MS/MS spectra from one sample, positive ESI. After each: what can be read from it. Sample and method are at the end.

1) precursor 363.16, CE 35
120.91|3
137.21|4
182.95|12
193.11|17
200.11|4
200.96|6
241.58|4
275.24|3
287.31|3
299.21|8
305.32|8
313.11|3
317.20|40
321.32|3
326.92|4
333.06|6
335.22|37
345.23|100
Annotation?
Best ion formula, uncertain: C16H27O9+. This spectrum alone may not be enough to confirm it. RT 40.8 min.

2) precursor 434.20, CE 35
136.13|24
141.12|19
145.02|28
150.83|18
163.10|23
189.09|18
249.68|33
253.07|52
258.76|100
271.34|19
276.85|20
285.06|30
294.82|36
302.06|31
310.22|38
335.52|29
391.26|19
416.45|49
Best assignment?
Best ion formula, uncertain: C19H32NO10+. This spectrum alone may not be enough to confirm it. RT 41.4 min.

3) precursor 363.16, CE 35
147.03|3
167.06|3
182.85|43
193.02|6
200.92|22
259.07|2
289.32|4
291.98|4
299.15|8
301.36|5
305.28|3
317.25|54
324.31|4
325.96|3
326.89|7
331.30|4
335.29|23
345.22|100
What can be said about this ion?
Best ion formula, uncertain: C16H27O9+. This spectrum alone may not be enough to confirm it. RT 40.8 min.

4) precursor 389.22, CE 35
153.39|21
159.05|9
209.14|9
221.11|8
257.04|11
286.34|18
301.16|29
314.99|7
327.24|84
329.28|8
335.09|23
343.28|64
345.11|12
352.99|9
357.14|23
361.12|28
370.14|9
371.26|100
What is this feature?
Best ion formula, uncertain: C19H33O8+. This spectrum alone may not be enough to confirm it. RT 40.7 min.

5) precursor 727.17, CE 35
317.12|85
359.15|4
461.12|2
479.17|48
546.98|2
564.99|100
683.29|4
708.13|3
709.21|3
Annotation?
Best ion formula, uncertain: C31H35O20+. A better scan would help confirm this. RT 40.3 min.

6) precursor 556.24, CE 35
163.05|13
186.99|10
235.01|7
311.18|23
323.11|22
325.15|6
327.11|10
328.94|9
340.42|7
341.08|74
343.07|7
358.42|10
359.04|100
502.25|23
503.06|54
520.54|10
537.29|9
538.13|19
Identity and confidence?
Best ion formula, uncertain: C26H38NO12+. A better scan would help confirm this. RT 40.6 min.

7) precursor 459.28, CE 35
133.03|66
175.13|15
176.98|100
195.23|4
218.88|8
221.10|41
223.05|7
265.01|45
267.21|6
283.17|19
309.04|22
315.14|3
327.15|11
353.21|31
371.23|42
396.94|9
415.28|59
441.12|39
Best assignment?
Best ion formula, uncertain: C20H43O11+. This spectrum alone may not be enough to confirm it. RT 40.3 min.

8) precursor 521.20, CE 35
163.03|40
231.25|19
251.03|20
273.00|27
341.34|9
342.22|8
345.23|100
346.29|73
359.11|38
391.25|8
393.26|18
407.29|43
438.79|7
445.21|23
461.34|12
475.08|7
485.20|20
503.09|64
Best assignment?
Best ion formula, uncertain: C26H33O11+. This spectrum alone may not be enough to confirm it. RT 40.6 min.

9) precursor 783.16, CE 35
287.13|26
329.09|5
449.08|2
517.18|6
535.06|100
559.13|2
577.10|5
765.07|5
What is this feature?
Best ion formula, uncertain: C33H35O22+. A better scan would help confirm this. RT 40.7 min.

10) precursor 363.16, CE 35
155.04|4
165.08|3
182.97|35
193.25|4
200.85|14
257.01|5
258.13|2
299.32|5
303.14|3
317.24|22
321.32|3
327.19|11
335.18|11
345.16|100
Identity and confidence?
Best ion formula, uncertain: C16H27O9+. This spectrum alone may not be enough to confirm it. RT 40.8 min.

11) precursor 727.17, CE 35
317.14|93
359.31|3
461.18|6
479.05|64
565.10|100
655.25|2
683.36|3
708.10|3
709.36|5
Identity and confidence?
Best ion formula, uncertain: C31H35O20+. A better scan would help confirm this. RT 40.2 min.

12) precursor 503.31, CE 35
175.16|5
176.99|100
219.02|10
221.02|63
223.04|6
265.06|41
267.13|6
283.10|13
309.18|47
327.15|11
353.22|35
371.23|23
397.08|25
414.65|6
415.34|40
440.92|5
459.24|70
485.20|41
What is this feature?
Best ion formula, uncertain: C22H47O12+. This spectrum alone may not be enough to confirm it. RT 41.4 min.

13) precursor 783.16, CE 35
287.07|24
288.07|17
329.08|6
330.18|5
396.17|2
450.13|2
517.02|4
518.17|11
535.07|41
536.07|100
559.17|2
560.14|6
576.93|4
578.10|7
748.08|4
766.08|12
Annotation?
Best ion formula, uncertain: C33H35O22+. A better scan would help confirm this. RT 40.7 min.

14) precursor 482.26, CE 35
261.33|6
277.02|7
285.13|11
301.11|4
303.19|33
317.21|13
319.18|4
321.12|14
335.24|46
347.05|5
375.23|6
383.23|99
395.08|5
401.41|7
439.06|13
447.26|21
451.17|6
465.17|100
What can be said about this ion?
Best ion formula, uncertain: C21H40NO11+. This spectrum alone may not be enough to confirm it. RT 40.3 min.

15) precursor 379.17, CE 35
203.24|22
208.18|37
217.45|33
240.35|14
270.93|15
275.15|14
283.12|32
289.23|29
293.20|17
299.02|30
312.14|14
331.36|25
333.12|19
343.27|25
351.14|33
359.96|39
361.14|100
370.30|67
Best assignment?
Best ion formula, uncertain: C20H27O7+. This spectrum alone may not be enough to confirm it. RT 41.4 min.

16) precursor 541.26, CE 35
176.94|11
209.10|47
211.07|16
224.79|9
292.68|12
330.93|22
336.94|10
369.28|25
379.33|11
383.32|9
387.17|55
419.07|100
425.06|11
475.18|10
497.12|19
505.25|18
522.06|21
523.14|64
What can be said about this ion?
The ion is C22H46KO12+. This ion alone may not settle the call. RT 41.4 min.

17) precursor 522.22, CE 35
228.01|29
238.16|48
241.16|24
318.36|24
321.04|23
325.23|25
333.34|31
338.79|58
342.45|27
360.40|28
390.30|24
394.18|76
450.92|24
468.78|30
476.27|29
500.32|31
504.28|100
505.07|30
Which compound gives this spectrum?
Best ion formula, uncertain: C22H36NO13+. A better scan would help confirm this. RT 40.1 min.

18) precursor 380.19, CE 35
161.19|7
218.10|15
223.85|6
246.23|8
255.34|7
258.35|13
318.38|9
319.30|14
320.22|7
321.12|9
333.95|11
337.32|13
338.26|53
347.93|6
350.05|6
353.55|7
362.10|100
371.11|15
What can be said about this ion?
Best ion formula, uncertain: C16H30NO9+. This spectrum alone may not be enough to confirm it. RT 40.8 min.

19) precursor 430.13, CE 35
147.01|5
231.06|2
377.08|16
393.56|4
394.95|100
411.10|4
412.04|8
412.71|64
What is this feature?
Best ion formula, uncertain: C18H24NO11+. This spectrum alone may not be enough to confirm it. RT 41.3 min.

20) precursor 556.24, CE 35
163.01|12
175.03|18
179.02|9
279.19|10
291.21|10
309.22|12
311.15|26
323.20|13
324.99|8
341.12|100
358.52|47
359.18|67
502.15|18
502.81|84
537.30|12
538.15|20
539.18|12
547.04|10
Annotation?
Best ion formula, uncertain: C26H38NO12+. A better scan would help confirm this. RT 40.5 min.

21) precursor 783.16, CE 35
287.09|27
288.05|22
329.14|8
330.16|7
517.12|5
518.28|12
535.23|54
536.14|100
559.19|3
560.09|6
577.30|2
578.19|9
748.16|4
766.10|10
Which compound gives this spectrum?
Ion C33H35O22+, likely [M+H]+ of C33H34O22; structure open. A better scan would help confirm this. RT 40.8 min.
Structure candidates, most likely first: O=C(O)CC(=O)OCC1OC(Oc2cc(O)c3c(=O)cc(-c4ccc(O)c(OC5OC(COC(=O)CC(=O)O)C(O)C(O)C5O)c4)oc3c2)C(O)C(O)C1O as [M+H]+ (in silico) (6%); O=C(O)CC(=O)OCC1OC(Oc2cc3c(OC4OC(COC(=O)CC(=O)O)C(O)C(O)C4O)cc(O)cc3[o+]c2-c2ccc(O)c(O)c2)C(O)C(O)C1O as [M]+ (5%); not listed (89%)

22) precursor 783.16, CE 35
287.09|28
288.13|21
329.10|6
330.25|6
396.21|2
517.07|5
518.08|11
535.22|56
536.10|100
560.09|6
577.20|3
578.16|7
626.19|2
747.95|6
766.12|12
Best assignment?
Best ion formula, uncertain: C33H35O22+. A better scan would help confirm this. RT 40.8 min.

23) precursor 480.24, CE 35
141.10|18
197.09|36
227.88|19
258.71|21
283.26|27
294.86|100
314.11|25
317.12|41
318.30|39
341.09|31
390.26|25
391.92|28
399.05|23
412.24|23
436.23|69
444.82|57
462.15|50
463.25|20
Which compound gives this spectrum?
Best ion formula, uncertain: C21H38NO11+. This spectrum alone may not be enough to confirm it. RT 40.1 min.

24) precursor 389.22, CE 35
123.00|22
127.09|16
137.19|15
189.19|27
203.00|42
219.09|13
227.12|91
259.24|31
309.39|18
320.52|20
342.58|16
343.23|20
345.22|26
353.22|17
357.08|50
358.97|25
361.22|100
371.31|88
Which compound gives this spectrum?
Best ion formula, uncertain: C19H33O8+. This spectrum alone may not be enough to confirm it. RT 40.1 min.

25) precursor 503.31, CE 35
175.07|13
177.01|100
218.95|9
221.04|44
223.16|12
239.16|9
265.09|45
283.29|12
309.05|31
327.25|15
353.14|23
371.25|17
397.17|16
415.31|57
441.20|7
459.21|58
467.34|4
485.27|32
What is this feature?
Best ion formula, uncertain: C22H47O12+. This ion alone may not settle the call. RT 41.4 min.

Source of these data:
Listed for the study as a whole: Petroselinum crispum, blank sample
Mass spectrometer: LTQ-FT (Thermo Fisher Scientific)
Run details: treatment: greenhouse grown, 15N labeled; cultivar: Paramount; organism: Petroselinum crispum; tissue: shoot
Title: LC-MS analysis of parsley
